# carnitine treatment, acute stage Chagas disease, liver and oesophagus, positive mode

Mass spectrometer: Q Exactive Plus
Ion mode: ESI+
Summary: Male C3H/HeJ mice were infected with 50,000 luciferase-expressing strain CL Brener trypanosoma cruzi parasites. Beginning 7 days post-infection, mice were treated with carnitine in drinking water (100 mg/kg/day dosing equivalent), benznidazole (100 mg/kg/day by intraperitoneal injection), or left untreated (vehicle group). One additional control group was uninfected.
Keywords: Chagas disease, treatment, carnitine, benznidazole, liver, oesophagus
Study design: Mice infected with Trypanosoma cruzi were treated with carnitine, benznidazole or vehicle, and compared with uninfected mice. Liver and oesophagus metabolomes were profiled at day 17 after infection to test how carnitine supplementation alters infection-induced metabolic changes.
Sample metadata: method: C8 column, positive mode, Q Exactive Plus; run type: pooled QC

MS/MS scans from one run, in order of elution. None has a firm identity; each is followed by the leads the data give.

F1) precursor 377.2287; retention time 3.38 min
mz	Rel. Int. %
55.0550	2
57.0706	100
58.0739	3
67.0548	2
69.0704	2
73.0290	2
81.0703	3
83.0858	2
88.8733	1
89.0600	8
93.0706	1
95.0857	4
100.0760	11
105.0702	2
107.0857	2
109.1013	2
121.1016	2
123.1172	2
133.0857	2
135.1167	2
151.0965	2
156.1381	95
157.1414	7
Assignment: Ranked ion formulas (unconfirmed): C17H33N2O7+, score 0.24. Fragments with one fitting formula: 156.1381 C9H18NO+, 100.0760 C5H10NO+, 89.0600 C4H9O2+, 57.0706 C4H9+.

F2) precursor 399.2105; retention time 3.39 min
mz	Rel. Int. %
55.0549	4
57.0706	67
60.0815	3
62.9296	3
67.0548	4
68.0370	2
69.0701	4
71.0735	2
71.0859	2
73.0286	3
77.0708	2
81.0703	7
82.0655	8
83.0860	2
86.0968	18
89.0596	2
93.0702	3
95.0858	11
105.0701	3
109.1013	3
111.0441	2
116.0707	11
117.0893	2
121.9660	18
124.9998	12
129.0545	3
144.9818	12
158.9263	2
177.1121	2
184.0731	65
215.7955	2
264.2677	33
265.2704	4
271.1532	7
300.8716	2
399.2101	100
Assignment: Fragments with one fitting formula: 116.0707 C5H10NO2+, 95.0858 C7H11+, 86.0968 C5H12N+, 82.0655 C5H8N+, 81.0703 C6H9+, 69.0701 C5H9+, 67.0548 C5H7+, 57.0706 C4H9+, 55.0549 C4H7+.

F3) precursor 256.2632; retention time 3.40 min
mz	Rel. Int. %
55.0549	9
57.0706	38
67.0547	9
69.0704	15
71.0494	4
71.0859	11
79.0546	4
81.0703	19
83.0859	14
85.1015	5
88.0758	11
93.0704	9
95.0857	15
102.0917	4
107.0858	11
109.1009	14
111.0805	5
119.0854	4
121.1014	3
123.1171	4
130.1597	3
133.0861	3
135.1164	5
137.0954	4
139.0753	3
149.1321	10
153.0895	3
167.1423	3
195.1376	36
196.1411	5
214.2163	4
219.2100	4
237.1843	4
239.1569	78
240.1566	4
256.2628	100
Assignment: The ion is C16H34NO+.
Annotated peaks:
  256.2628 C16H34NO+ precursor
  214.2163 C13H28NO+
  135.1164 C10H15+
  123.1171 C9H15+
  121.1014 C9H13+
  111.0805 C7H11O+
  109.1009 C8H13+
  107.0858 C8H11+
  102.0917 C5H12NO+
  95.0857 C7H11+
  93.0704 C7H9+
  88.0758 C4H10NO+
  85.1015 C6H13+
  83.0859 C6H11+
  81.0703 C6H9+
  79.0546 C6H7+
  71.0859 C5H11+
  71.0494 C4H7O+
  69.0704 C5H9+
  67.0547 C5H7+
  57.0706 C4H9+
  55.0549 C4H7+

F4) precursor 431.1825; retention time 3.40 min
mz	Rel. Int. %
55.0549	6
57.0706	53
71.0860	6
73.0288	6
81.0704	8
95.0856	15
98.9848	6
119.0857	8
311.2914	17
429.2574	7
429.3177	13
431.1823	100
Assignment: Fragments with one fitting formula: 119.0857 C9H11+, 95.0856 C7H11+, 81.0704 C6H9+, 73.0288 C3H5O2+, 71.0860 C5H11+, 57.0706 C4H9+, 55.0549 C4H7+.

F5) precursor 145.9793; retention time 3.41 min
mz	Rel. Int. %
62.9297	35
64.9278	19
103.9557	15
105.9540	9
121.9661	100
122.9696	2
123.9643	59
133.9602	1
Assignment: Reads as inorganic or metal-containing ion.

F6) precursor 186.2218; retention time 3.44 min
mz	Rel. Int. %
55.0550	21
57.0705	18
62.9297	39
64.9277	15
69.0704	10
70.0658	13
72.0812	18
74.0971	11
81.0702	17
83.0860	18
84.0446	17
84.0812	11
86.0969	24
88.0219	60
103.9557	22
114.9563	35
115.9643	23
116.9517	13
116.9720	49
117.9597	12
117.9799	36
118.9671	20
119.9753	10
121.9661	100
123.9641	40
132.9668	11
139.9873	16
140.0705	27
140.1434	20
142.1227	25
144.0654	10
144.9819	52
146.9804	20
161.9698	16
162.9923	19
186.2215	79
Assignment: Best ion formula, uncertain: C12H28N+. Some main peaks are unassigned, so the spectrum may be mixed.

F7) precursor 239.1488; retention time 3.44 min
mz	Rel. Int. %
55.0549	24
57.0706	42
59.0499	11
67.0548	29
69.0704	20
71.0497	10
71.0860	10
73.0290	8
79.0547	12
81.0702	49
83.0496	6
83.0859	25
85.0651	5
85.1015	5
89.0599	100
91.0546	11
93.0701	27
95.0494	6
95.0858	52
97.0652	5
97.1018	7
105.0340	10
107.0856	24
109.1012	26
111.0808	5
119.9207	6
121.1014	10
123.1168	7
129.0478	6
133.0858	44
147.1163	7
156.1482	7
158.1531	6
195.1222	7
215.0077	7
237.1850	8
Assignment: C10H23O6+; most likely C10H22O6 as [M+H]+. No structure assigned.
Annotated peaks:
  195.1222 C8H19O5+
  133.0858 C6H13O3+
  123.1168 C9H15+
  121.1014 C9H13+
  111.0808 C7H11O+
  109.1012 C8H13+
  107.0856 C8H11+
  105.0340 C7H5O+
  97.1018 C7H13+
  97.0652 C6H9O+
  95.0858 C7H11+
  95.0494 C6H7O+
  93.0701 C7H9+
  91.0546 C7H7+
  89.0599 C4H9O2+
  85.1015 C6H13+
  85.0651 C5H9O+
  83.0859 C6H11+
  83.0496 C5H7O+
  81.0702 C6H9+
  79.0547 C6H7+
  73.0290 C3H5O2+
  71.0860 C5H11+
  71.0497 C4H7O+
  69.0704 C5H9+
  67.0548 C5H7+
  59.0499 C3H7O+
  57.0706 C4H9+
  55.0549 C4H7+

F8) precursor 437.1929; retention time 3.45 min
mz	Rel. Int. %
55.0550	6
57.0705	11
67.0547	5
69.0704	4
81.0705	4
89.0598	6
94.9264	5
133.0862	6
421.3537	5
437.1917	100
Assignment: Best ion formula, uncertain: C24H30NaO6+.
Annotated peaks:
  437.1917 C24H30NaO6+ precursor
  81.0705 C6H9+
  69.0704 C5H9+
  67.0547 C5H7+
  57.0705 C4H9+
  55.0550 C4H7+

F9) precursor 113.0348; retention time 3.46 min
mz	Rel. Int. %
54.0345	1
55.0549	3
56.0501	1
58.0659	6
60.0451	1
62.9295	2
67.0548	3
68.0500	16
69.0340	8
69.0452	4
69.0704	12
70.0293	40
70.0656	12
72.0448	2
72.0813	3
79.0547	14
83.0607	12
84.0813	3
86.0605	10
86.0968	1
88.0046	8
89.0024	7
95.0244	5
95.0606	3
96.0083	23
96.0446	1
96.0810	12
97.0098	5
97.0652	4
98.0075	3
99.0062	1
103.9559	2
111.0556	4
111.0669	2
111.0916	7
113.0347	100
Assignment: C4H5N2O2+; most likely C4H4N2O2 as [M+H]+. No structure assigned.

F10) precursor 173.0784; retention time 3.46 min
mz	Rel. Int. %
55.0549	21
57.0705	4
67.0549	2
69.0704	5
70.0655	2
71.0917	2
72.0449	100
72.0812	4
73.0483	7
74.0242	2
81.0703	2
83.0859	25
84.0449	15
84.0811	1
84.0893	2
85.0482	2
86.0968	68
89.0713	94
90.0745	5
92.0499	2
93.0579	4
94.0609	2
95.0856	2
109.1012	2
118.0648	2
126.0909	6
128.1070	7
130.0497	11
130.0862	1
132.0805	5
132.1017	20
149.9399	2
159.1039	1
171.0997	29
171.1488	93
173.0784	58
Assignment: Fragments with one fitting formula: 130.0497 C5H8NO3+.

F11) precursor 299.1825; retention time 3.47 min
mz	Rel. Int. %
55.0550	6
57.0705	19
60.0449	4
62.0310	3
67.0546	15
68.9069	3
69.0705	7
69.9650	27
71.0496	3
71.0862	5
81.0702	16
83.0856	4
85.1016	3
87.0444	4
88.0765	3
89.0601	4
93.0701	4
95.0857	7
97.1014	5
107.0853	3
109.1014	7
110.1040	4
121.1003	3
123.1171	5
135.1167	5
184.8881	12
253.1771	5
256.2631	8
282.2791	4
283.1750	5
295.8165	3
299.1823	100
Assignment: C14H28NaO5+; most likely C14H28O5 as [M+Na]+. No structure assigned.
Annotated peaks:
  299.1823 C14H28NaO5+ precursor
  253.1771 C13H26NaO3+
  135.1167 C10H15+
  123.1171 C9H15+
  121.1003 C9H13+
  109.1014 C8H13+
  107.0853 C8H11+
  97.1014 C7H13+
  95.0857 C7H11+
  93.0701 C7H9+
  89.0601 C4H9O2+
  87.0444 C4H7O2+
  85.1016 C6H13+
  83.0856 C6H11+
  81.0702 C6H9+
  71.0862 C5H11+
  71.0496 C4H7O+
  69.0705 C5H9+
  67.0546 C5H7+
  57.0705 C4H9+
  55.0550 C4H7+
Structure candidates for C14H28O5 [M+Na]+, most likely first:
  2,3,14-trihydroxytetradecanoic acid, O=C(O)C(O)C(O)CCCCCCCCCCCO 10%
  something else 90%

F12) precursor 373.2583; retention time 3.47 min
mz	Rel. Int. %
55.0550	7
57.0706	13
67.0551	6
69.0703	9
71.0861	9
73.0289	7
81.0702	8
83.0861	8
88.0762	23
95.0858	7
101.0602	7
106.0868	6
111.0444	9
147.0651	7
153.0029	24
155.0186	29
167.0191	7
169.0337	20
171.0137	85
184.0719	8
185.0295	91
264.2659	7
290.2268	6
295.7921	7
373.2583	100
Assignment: Fragments with one fitting formula: 111.0444 C6H7O2+, 106.0868 C4H12NO2+, 101.0602 C5H9O2+, 95.0858 C7H11+, 88.0762 C4H10NO+, 83.0861 C6H11+, 81.0702 C6H9+, 73.0289 C3H5O2+, 71.0861 C5H11+, 69.0703 C5H9+, 57.0706 C4H9+.

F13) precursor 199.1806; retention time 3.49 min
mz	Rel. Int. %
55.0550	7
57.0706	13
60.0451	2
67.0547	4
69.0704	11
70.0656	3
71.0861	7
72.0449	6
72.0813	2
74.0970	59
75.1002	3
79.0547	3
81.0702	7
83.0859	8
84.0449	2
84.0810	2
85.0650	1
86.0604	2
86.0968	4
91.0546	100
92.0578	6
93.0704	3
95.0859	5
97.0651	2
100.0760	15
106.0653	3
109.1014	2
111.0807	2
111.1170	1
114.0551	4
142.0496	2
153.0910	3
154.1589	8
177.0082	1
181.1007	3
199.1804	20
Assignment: Best ion formula, uncertain: C11H23N2O+. This ion alone may not settle the call.
Annotated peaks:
  199.1804 C11H23N2O+ precursor
  154.1589 C10H20N+
  100.0760 C5H10NO+
  95.0859 C7H11+
  91.0546 C7H7+
  86.0968 C5H12N+
  83.0859 C6H11+
  81.0702 C6H9+
  74.0970 C4H12N+
  72.0449 C3H6NO+
  71.0861 C5H11+
  69.0704 C5H9+
  67.0547 C5H7+
  57.0706 C4H9+
  55.0550 C4H7+

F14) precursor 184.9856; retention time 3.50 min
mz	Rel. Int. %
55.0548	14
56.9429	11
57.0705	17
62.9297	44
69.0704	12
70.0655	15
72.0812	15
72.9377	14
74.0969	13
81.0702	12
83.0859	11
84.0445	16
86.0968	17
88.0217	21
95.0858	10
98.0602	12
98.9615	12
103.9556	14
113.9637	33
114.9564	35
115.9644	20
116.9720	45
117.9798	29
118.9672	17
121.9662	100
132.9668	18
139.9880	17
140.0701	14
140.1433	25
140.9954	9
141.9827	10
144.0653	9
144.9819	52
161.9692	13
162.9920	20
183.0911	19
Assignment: Reads as inorganic or metal-containing ion.

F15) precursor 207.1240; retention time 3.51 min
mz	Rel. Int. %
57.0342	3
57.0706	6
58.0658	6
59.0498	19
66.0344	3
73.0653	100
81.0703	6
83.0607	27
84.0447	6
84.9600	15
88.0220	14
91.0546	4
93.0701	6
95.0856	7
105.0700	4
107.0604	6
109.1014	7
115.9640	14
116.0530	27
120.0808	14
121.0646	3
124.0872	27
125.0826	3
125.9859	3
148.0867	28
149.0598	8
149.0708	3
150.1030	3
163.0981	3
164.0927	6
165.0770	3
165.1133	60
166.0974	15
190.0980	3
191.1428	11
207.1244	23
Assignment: Best ion formula, uncertain: C10H15N4O+.
Annotated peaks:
  207.1244 C10H15N4O+ precursor
  166.0974 C8H12N3O+
  165.1133 C8H13N4+
  148.0867 C8H10N3+
  124.0872 C6H10N3+
  120.0808 C8H10N+
  109.1014 C8H13+
  107.0604 C6H7N2+
  95.0856 C7H11+
  93.0701 C7H9+
  84.0447 C4H6NO+
  83.0607 C4H7N2+
  81.0703 C6H9+
  73.0653 C4H9O+
  59.0498 C3H7O+
  58.0658 C3H8N+
  57.0706 C4H9+

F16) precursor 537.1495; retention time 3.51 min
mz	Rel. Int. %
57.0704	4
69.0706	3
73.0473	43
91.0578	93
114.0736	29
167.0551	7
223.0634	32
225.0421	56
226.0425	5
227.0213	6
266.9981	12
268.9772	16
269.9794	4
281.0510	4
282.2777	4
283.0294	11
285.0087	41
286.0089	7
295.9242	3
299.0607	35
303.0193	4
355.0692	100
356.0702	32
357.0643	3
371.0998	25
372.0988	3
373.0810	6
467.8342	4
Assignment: Reads as siloxane background ion.
